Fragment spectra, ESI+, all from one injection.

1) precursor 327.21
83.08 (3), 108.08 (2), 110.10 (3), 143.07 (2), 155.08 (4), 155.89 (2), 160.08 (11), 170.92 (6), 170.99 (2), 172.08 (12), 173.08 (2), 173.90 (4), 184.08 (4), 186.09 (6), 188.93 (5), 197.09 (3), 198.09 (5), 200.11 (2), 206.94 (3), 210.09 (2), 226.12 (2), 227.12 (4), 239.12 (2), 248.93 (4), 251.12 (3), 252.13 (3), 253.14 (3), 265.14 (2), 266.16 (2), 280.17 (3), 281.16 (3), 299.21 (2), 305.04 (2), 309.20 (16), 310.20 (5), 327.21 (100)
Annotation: Tentatively hydroquinidine, CCC1CN2CCC1CC2C(O)c1ccnc2ccc(OC)cc12 (C20H26N2O2, [M+H]+). (p = 0.58). Elutes at 144 s.
Structure candidates for C20H26N2O2 [M+H]+, most likely first: 0.58 hydroquinidine, CCC1CN2CCC1CC2C(O)c1ccnc2ccc(OC)cc12 | 0.06 C=CC1CNCCC1CCC(O)c1ccnc2ccc(OC)cc12 | 0.05 CCC1CN2CCC1CC2C(O)c1ccnc2ccc(CO)cc12 | 0.31 not listed

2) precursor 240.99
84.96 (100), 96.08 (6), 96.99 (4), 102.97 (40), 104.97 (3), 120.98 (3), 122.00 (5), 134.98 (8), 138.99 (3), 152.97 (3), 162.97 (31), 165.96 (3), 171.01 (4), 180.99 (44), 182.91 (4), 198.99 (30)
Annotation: Reads as inorganic or metal-containing ion. (p = 0.80). Elutes at 101 s.

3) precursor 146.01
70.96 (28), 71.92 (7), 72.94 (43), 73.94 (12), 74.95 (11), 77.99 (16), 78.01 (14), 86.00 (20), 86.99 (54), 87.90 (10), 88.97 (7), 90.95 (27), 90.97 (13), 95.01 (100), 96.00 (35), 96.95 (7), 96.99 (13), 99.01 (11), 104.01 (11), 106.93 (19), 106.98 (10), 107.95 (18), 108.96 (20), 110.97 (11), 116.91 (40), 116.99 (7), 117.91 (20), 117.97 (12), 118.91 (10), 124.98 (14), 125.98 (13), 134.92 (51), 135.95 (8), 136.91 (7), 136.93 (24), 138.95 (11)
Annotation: Reads as inorganic or metal-containing ion. A better scan would help confirm this. (p = 0.73). Elutes at 107 s.

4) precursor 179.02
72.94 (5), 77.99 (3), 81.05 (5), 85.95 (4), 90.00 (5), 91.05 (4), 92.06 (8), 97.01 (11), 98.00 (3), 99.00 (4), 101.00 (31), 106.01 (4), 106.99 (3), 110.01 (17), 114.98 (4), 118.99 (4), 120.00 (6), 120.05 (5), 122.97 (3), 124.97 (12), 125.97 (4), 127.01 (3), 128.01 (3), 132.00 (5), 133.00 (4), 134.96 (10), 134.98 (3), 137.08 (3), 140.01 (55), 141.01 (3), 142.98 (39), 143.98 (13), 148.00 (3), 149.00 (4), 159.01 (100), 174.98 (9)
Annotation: Tentative composition C4H12NaO2S2+. A better scan would help confirm this. Elutes at 98 s.

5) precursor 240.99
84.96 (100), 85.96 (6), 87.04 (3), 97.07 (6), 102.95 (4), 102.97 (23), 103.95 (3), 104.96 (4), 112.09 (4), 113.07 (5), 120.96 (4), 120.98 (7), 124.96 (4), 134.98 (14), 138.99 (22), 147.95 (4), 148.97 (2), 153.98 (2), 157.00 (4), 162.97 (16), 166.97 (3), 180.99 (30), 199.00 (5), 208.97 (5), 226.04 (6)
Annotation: Reads as inorganic or metal-containing ion. (p = 0.80). Elutes at 115 s.

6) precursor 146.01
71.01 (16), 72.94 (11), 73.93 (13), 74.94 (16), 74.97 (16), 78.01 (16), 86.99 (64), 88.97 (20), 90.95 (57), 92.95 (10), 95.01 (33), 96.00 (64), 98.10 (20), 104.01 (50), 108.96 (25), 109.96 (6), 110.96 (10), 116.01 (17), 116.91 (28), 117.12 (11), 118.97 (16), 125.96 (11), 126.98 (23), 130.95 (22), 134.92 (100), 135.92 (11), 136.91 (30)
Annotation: Reads as inorganic or metal-containing ion. A better scan would help confirm this. (p = 0.70). Elutes at 125 s.

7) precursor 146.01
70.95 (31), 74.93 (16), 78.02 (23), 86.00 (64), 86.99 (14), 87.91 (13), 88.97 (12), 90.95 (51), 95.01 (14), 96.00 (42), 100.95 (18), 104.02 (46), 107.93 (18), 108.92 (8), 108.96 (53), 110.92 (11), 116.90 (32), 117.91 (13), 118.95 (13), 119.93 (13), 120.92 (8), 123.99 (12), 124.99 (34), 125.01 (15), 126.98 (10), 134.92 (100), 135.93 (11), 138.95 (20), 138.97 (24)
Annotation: Reads as inorganic or metal-containing ion. A better scan would help confirm this. (p = 0.71). Elutes at 93 s.

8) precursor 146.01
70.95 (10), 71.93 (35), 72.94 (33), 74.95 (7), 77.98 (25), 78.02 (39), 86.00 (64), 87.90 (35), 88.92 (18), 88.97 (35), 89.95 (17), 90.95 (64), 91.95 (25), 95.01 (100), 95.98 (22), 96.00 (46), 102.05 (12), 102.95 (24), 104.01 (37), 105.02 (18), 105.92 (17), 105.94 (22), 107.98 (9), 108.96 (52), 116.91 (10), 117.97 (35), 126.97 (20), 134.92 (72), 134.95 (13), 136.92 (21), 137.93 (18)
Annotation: Reads as inorganic or metal-containing ion. A better scan would help confirm this. (p = 0.73). Elutes at 124 s.

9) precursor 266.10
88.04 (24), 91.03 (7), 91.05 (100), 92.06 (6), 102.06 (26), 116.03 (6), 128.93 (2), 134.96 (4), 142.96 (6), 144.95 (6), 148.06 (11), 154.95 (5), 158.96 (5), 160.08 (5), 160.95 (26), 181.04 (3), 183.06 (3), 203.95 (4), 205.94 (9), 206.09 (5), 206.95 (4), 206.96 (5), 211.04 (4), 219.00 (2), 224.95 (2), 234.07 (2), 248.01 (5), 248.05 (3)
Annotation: Likely formula C13H15NO5 ([M+H]+, ion C13H16NO5+). Likely class: Carboxylic acids and derivatives. (p = 0.88). Elutes at 141 s.
Structure candidates for C13H15NO5 [M+H]+, most likely first: 0.18 4-methoxy-4-oxo-2-[(2-phenylacetyl)amino]butanoic acid, COC(=O)CC(NC(=O)Cc1ccccc1)C(=O)O | 0.05 COC(=O)C(CC(=O)O)NC(=O)Cc1ccccc1 (in silico) | 0.77 not listed

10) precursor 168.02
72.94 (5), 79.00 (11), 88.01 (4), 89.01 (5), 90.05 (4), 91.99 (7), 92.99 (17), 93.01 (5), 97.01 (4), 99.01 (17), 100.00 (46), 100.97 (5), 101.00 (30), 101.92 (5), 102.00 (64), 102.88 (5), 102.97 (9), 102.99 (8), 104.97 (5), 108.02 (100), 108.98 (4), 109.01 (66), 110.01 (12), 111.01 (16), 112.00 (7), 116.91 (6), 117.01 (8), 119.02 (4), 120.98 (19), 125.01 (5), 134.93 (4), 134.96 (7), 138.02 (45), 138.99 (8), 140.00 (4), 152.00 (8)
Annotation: Reads as magnesium adduct ion (MgC5H8N2OS+). (p = 0.67). Elutes at 112 s.

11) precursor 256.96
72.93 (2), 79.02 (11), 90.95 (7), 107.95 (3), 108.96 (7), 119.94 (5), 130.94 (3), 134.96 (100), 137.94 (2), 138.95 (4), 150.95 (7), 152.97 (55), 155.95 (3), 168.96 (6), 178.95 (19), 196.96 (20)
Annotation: Reads as inorganic or metal-containing ion. (p = 0.80). Elutes at 99 s.

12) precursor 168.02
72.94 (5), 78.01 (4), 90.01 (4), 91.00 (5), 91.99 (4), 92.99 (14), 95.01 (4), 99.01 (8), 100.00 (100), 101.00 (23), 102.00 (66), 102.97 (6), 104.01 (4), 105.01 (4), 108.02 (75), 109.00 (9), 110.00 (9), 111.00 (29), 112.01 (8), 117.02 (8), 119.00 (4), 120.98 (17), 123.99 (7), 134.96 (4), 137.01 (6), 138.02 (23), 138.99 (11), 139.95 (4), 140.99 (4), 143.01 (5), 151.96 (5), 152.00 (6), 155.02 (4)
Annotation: Reads as magnesium adduct ion (MgC5H8N2OS+). (p = 0.67). Elutes at 107 s.

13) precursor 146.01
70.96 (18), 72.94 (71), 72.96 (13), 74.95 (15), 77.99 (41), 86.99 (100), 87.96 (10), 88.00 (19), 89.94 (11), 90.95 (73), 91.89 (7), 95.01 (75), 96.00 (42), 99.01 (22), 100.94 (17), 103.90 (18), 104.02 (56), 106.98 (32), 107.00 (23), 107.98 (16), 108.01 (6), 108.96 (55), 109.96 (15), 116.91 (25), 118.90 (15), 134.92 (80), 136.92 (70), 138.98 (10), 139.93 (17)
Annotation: Reads as inorganic or metal-containing ion. A better scan would help confirm this. (p = 0.73). Elutes at 94 s.

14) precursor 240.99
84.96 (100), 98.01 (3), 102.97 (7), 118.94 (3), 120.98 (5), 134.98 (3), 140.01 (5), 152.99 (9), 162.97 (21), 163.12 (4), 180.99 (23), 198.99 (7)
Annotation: Reads as inorganic or metal-containing ion. (p = 0.80). Elutes at 100 s.

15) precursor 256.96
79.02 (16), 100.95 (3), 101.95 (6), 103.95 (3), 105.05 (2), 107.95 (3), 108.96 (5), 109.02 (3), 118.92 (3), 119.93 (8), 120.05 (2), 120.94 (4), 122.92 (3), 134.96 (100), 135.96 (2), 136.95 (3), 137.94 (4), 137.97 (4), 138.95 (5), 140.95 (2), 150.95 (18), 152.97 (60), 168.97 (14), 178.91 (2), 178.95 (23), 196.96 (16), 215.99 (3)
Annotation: Reads as inorganic or metal-containing ion. (p = 0.80). Elutes at 111 s.

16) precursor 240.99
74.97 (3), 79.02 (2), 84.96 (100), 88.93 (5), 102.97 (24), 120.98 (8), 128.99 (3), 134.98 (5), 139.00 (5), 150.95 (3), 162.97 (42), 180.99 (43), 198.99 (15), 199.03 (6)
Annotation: Reads as inorganic or metal-containing ion. (p = 0.80). Elutes at 98 s.

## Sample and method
Mass spectrometer: Maxis II HD Bruker q-TOF
Preparation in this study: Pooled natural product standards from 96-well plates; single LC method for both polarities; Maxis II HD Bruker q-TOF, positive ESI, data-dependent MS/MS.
Run type: standard
Data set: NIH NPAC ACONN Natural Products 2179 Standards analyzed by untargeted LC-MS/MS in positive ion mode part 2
